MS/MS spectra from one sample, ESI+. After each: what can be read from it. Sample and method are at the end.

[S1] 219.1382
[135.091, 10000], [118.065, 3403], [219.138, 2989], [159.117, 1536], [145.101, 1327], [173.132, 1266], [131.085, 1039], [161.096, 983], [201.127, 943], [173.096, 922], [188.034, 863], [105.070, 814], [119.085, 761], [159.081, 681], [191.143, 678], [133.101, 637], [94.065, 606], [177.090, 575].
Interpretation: Assigned ions: 201.127 C14H17O+, 173.132 C13H17+, 161.096 C11H13O+, 159.117 C12H15+, 145.101 C11H13+, 131.085 C10H11+. The ion is C14H19O2+. Eluted at 6.0 min.

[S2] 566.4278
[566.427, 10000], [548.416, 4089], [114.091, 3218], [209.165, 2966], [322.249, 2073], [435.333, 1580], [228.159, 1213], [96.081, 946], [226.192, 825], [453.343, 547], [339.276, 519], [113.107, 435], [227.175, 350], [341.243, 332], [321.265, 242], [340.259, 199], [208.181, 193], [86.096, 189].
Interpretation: Peaks explained: 548.416 C30H54N5O4+, 322.249 C18H32N3O2+, 209.165 C12H21N2O+, 114.091 C6H12NO+. Tentatively O=C1CCCCCNC(=O)CCCCCNC(=O)CCCCCNC(=O)CCCCCNC(=O)CCCCCN1 (C30H55N5O5, [M+H]+). Eluted at 4.9 min.
Candidates for C30H55N5O5 [M+H]+, with the chance of each: O=C1CCCCCNC(=O)CCCCCNC(=O)CCCCCNC(=O)CCCCCNC(=O)CCCCCN1 (0.58); something else (0.42)

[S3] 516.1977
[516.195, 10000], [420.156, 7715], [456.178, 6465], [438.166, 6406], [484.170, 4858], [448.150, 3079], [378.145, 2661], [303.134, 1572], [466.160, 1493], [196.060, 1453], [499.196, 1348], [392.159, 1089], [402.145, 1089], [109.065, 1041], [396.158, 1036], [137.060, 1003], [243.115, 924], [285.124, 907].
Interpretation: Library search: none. Candidate ion formulas, none certain: C25H30N3O9+, score 0.42. Losses from the precursor: CH4O to 484.170. Fragments with one fitting formula: 137.060 C8H9O2+, 109.065 C7H9O+. Eluted at 5.7 min.

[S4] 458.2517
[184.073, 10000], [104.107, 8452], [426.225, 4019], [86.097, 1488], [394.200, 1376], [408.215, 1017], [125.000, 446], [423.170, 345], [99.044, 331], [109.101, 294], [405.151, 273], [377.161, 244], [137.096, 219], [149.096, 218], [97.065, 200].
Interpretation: Fragments: 184.073 C5H15NO4P+, 104.107 C5H14NO+. Best ion formula, uncertain: C19H41NO9P+. Eluted at 5.3 min.

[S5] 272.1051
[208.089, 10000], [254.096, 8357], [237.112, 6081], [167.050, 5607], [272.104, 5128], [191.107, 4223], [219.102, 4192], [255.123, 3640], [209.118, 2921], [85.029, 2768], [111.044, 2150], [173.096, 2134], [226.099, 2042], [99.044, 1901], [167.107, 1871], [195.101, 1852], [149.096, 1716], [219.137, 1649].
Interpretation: Ion C13H19ClNO3+, likely [M+H]+ of C13H18ClNO3; structure open. Likely class: Carboxylic acids and derivatives. A better scan would help confirm this. Eluted at 4.8 min.
Candidates for C13H18ClNO3 [M+H]+, with the chance of each: CCC(NC(C)C(O)c1ccc(Cl)cc1)C(=O)O (0.42); CCC(NCC(O)c1ccc(Cl)c(C)c1)C(=O)O (0.03); something else (0.55)

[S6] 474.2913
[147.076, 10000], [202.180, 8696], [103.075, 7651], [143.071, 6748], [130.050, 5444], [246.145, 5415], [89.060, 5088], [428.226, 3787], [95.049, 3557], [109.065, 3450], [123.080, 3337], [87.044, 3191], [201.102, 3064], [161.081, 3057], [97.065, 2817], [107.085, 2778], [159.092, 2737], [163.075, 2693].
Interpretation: The ion is C20H44NO11+. A better scan would help confirm this. Eluted at 5.3 min.

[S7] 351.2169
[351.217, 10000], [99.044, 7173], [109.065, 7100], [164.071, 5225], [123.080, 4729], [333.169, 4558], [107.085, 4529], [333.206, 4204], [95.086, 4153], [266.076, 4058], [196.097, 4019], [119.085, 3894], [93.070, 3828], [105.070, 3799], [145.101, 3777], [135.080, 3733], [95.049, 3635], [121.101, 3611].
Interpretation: Peaks explained: 123.080 C8H11O+, 109.065 C7H9O+, 107.085 C8H11+, 99.044 C5H7O2+. Ion C20H31O5+, likely [M+H]+ of C20H30O5; structure open. Eluted at 6.2 min.

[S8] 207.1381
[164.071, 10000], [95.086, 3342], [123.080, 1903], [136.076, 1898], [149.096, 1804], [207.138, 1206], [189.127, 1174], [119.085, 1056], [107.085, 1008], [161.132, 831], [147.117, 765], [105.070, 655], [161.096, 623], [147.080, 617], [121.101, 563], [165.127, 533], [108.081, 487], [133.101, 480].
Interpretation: Fragments: 189.127 C13H17O+, 149.096 C10H13O+, 123.080 C8H11O+, 95.086 C7H11+. The ion is C13H19O2+. Eluted at 4.3 min.

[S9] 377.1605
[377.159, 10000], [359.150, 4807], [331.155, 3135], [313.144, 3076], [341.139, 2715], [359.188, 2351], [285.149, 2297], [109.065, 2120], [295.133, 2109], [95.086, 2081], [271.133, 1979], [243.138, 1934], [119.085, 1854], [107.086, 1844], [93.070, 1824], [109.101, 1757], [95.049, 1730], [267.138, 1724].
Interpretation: Fragments: 341.139 C20H21O5+, 331.155 C19H23O5+, 313.144 C19H21O4+, 285.149 C18H21O3+. Ion C20H25O7+, likely [M+H]+ of C20H24O7; structure open. Eluted at 5.7 min.
Candidates for C20H24O7 [M+H]+, with the chance of each: Ailanthone, C=C1C(O)C2(O)OCC34C(CC5C(C)=CC(=O)C(O)C5(C)C23)OC(=O)CC14 (0.19); Shinjudilactone, CC1=CC(=O)C(O)C2(C)C1CC1OC(=O)CC3C(C)C4(O)C(=O)OCC13C42 (0.03); something else (0.78)

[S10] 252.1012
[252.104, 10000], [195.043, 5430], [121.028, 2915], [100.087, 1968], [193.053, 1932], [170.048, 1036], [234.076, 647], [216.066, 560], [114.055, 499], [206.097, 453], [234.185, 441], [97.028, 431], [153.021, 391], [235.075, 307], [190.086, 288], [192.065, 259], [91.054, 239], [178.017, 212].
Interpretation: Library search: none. Candidate ion formulas, none certain: C8H18N3O4S+, score 0.83. Top candidate: [M+H]+ of C8H17N3O4S. Under C8H18N3O4S+: fragment formulas: 195.043 C5H11N2O4S+, 193.053 C7H13O4S+, 121.028 C7H5O2+, 100.087 C4H10N3+. Eluted at 4.5 min.

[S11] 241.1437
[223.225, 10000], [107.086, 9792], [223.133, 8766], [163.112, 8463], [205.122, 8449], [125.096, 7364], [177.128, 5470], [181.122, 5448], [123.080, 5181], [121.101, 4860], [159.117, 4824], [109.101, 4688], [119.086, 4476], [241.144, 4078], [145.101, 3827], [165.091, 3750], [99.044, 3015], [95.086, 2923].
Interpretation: Peaks explained: 223.133 C13H19O3+, 205.122 C13H17O2+, 177.128 C12H17O+, 163.112 C11H15O+, 125.096 C8H13O+, 107.086 C8H11+. Ion C13H21O4+, likely [M+H]+ of C13H20O4; structure open. Eluted at 5.6 min.

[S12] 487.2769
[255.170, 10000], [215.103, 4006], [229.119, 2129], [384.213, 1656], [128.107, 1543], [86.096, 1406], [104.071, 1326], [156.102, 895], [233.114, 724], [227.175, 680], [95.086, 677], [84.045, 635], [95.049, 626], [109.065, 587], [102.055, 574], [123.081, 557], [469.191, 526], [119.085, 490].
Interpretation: Assigned ions: 384.213 C18H30N3O6+, 255.170 C13H23N2O3+, 229.119 C10H17N2O4+, 215.103 C9H15N2O4+, 128.107 C7H14NO+, 86.096 C5H12N+. Best ion formula, uncertain: C22H39N4O8+. Likely class: Carboxylic acids and derivatives. Eluted at 5.7 min.
Candidates for C22H38N4O8 [M+H]+, with the chance of each: CCC(NC(=O)C(CCC(=O)O)NC(=O)C(NC(=O)C(NC(C)=O)C(C)CC)C(C)C)C(=O)O (in silico) (0.10); something else (0.90)

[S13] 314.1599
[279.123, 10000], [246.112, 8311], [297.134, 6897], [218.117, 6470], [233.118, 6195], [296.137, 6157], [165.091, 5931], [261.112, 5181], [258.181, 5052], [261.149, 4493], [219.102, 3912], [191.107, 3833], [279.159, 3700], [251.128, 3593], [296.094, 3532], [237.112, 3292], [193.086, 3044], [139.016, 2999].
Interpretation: Main product ions: 279.123 C15H19O5+, 246.112 C14H16NO3+. Best ion formula, uncertain: C15H24NO6+. Eluted at 4.9 min.

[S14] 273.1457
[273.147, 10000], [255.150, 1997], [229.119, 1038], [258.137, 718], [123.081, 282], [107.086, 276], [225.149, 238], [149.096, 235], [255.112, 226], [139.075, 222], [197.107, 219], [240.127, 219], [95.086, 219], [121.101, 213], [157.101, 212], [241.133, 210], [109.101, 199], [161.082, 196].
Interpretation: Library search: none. No confident formula. Fragments with one fitting formula: 161.082 C8H9N4+, 149.096 C10H13O+, 123.081 C8H11O+, 109.101 C8H13+, 107.086 C8H11+, 95.086 C7H11+. Eluted at 5.4 min.

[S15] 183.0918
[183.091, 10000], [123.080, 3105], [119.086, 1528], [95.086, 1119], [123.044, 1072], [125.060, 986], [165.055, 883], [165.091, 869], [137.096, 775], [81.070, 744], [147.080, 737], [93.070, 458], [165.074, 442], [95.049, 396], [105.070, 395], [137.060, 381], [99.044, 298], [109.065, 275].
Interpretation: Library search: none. No confident formula. Fragments with one fitting formula: 119.086 C9H11+, 105.070 C8H9+, 95.086 C7H11+, 93.070 C7H9+, 81.070 C6H9+. Eluted at 4.5 min.

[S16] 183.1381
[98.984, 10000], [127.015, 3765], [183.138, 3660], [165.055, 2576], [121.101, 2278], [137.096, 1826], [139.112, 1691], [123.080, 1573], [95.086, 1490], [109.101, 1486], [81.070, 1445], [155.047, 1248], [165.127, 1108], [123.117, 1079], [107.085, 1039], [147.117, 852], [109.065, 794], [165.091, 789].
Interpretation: Peaks explained: 139.112 C9H15O+, 137.096 C9H13O+, 123.080 C8H11O+, 95.086 C7H11+. The ion is C11H19O2+. Eluted at 5.4 min.

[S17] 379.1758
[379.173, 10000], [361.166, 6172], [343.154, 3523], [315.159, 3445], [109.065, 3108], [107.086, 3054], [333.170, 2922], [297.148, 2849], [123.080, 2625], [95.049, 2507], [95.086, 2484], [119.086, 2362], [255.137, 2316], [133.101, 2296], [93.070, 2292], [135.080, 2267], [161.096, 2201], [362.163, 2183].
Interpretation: Peaks explained: 343.154 C20H23O5+, 315.159 C19H23O4+, 109.065 C7H9O+, 107.086 C8H11+. Ion C20H27O7+, likely [M+H]+ of C20H26O7; structure open. Eluted at 6.0 min.

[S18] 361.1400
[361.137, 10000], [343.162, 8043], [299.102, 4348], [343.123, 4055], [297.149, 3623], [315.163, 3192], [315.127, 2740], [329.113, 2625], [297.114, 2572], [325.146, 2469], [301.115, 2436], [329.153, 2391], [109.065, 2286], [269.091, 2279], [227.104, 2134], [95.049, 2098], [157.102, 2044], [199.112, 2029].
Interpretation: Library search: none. No confident formula. Losses from the precursor: CH4O to 329.113. Fragments with one fitting formula: 157.102 C12H13+, 109.065 C7H9O+, 95.049 C6H7O+. Eluted at 5.1 min.

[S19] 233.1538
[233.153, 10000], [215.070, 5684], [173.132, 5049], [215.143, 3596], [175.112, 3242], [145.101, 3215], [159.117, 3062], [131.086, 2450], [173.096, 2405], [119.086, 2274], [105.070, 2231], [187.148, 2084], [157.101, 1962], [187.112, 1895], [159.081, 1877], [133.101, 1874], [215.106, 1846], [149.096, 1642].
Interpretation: Assigned ions: 215.143 C15H19O+, 175.112 C12H15O+, 173.132 C13H17+, 145.101 C11H13+. The ion is C15H21O2+. Eluted at 6.8 min.

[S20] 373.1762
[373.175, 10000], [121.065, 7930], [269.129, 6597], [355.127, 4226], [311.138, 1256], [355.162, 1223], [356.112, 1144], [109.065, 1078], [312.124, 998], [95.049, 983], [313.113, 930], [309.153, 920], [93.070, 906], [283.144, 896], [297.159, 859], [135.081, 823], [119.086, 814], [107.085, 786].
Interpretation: Best ion formula, uncertain: C20H25N2O5+. A better scan would help confirm this. Eluted at 5.4 min.

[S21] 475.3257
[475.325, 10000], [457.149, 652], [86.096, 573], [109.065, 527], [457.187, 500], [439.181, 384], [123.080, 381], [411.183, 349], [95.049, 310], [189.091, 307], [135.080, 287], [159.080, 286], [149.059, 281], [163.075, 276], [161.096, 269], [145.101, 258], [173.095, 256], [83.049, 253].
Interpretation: The ion is C24H44N4NaO4+. Likely class: Lactams. This ion alone may not settle the call. Eluted at 4.4 min.

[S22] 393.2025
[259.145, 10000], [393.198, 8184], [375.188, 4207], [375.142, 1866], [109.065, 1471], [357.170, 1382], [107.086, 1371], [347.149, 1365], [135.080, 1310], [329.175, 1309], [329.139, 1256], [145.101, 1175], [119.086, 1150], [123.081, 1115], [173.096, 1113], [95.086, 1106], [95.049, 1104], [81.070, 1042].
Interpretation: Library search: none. No confident formula. Fragments with one fitting formula: 145.101 C11H13+, 135.080 C9H11O+, 123.081 C8H11O+, 119.086 C9H11+, 109.065 C7H9O+, 107.086 C8H11+, 95.086 C7H11+, 95.049 C6H7O+. Eluted at 6.1 min.

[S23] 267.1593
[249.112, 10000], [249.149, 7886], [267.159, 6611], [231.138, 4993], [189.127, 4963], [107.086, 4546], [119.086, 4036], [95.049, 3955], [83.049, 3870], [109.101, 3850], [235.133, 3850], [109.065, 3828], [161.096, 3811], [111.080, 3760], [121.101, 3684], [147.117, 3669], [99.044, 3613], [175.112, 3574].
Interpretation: Main product ions: 249.149 C15H21O3+, 231.138 C15H19O2+. The ion is C15H23O4+. Eluted at 6.0 min.

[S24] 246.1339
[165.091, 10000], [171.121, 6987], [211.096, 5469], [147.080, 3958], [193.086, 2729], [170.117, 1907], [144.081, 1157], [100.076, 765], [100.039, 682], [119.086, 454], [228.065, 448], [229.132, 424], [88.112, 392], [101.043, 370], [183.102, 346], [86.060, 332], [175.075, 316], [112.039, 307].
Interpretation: Main product ions: 211.096 C11H15O4+, 165.091 C10H13O2+. Best ion formula, uncertain: C11H20NO5+. Eluted at 4.2 min.

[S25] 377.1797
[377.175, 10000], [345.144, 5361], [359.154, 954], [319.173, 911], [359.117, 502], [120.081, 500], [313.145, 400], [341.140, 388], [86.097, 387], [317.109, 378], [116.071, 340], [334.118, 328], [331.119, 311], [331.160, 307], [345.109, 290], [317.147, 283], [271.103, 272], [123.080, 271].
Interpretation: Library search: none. No confident formula. Fragments with one fitting formula: 123.080 C8H11O+, 120.081 C8H10N+, 116.071 C5H10NO2+, 86.097 C5H12N+. Eluted at 4.4 min.

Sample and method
Source given for the study: intertidal stromatolite eubacteria ensemble
Mass spectrometer: Q Exactive
Study design: Dissolved organic matter in water from an intertidal stromatolite barrage pool was profiled at ten flagged sites over two days. The data pair with extracts of stromatolite substrate cores from the same site. Site S9 is marine water.
Site: S10
Extract: methanol (100%)
Setting: stromatolite barrage pool
Method: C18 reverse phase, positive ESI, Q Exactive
Material: pool water (dissolved organic matter)
Project: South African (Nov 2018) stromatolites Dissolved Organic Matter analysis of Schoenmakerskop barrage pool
